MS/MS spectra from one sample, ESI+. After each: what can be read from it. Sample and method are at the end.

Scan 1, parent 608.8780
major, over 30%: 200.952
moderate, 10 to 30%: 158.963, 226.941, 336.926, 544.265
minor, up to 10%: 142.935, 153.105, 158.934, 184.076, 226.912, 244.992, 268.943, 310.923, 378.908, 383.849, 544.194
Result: Reads as inorganic or metal-containing ion. RT 12.3 min.

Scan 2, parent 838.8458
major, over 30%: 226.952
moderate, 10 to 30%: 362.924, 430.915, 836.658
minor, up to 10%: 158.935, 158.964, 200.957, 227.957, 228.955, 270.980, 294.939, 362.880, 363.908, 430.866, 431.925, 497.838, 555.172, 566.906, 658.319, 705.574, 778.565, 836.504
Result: Reads as salt cluster ion (C12H8O20F6Na11+). RT 10.9 min.

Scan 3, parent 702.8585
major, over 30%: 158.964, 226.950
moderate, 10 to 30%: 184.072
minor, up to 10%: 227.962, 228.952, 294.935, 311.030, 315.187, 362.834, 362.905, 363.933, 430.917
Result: Reads as salt cluster ion (C7H14O21P2Na9+). A better scan would help confirm this. RT 11.4 min.

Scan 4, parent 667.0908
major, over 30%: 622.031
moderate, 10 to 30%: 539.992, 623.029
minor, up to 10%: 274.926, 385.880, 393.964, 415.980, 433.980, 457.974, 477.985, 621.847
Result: Losses from the precursor: C2H7N to 622.031. Formula: undetermined. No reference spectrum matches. RT 12.9 min.

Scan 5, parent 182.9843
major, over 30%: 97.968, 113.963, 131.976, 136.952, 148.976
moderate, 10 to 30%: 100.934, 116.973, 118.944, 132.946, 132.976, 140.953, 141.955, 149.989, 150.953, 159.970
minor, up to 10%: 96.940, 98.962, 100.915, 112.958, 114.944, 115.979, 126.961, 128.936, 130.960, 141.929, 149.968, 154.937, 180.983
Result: Reads as inorganic or metal-containing ion. RT 12.6 min.

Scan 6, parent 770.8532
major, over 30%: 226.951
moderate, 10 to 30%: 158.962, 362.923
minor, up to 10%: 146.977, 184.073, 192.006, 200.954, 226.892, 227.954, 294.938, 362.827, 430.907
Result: Reads as salt cluster ion (C11H7O18F6Na10+). A better scan would help confirm this. RT 12.3 min.

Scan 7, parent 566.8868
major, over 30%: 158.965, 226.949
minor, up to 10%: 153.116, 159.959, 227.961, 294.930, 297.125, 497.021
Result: Reads as inorganic or metal-containing ion. RT 11.6 min.

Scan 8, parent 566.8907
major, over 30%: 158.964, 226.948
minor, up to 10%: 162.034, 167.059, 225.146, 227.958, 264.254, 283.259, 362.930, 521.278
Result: Reads as inorganic or metal-containing ion. RT 11.1 min.

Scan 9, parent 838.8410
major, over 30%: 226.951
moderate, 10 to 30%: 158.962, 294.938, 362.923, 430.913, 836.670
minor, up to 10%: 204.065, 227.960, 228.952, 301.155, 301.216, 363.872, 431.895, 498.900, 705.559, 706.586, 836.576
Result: Reads as salt cluster ion (C12H8O20F6Na11+). RT 10.9 min.

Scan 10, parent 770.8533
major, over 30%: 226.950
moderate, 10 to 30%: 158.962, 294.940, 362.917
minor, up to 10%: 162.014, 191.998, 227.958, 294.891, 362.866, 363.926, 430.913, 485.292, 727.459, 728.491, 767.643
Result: Reads as salt cluster ion (C11H7O18F6Na10+). A better scan would help confirm this. RT 11.1 min.

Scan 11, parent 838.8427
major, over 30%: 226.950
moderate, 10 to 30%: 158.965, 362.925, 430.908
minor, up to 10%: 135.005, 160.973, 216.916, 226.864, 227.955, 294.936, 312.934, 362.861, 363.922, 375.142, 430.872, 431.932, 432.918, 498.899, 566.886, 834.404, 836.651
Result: Reads as salt cluster ion (C12H8O20F6Na11+). RT 10.9 min.

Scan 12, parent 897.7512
major, over 30%: 897.754 [C55H102NaO7+ (precursor)]
moderate, 10 to 30%: 319.222 [C18H32NaO3+], 321.238 [C18H34NaO3+]
minor, up to 10%: 121.102 [C9H13+], 158.961, 216.915, 226.950, 303.233 [C20H31O2+], 320.225, 322.247, 420.884, 577.526 [C39H70NaO+], 579.513 [C38H68NaO2+], 580.522, 599.497, 600.463, 601.477, 603.531, 613.477 [C37H66NaO5+], 614.478, 615.485, 616.496, 641.512 [C39H70NaO5+], 642.514, 643.524, 644.536, 831.511, 895.740
Result: Tentative composition C55H102NaO7+. RT 11.9 min.

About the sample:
Source given for the study: animalia
Instrument: maXis
Preparation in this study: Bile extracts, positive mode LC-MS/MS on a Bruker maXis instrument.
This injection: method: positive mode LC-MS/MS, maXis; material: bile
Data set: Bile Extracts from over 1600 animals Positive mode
